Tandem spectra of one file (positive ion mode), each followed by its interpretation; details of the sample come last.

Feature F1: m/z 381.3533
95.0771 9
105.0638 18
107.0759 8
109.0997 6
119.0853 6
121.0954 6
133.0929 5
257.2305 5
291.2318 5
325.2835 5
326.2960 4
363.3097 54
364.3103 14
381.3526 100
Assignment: Best ion formula, uncertain: C28H45+. This ion alone may not settle the call. Eluted at 27.5 min.

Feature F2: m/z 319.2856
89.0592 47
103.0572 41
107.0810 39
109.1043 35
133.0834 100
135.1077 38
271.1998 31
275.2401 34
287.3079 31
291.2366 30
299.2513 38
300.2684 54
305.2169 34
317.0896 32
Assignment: Best ion formula, uncertain: C18H39O4+. This ion alone may not settle the call. Much of the strong signal is not assigned to this ion. Eluted at 27.5 min.

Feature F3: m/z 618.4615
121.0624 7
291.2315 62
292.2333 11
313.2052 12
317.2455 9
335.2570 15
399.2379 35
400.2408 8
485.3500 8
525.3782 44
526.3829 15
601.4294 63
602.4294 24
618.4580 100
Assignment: Best ion formula, uncertain: C33H64NO9+. Estimated probability 0.82. Eluted at 27.8 min.
Fragment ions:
291.2315 C19H31O2+
317.2455 C21H33O2+
335.2570 C21H35O3+
485.3500 C27H49O7+
525.3782 C30H53O7+ loss of C3H11NO2
601.4294 C33H61O9+ loss of NH3
602.4294 C32H60NO9+ loss of CH4
618.4580 C33H64NO9+ precursor

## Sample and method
The study covers: Salinispora, Pseudomonas stutzeri, Pseudomonas plecoglossicida, Bacillus velezensis
Instrument: micrOTOF-Q II
Preparation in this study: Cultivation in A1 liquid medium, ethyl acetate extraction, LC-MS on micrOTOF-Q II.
Sample: extract: ethyl acetate; material: culture extract; medium: A1 liquid medium
Title: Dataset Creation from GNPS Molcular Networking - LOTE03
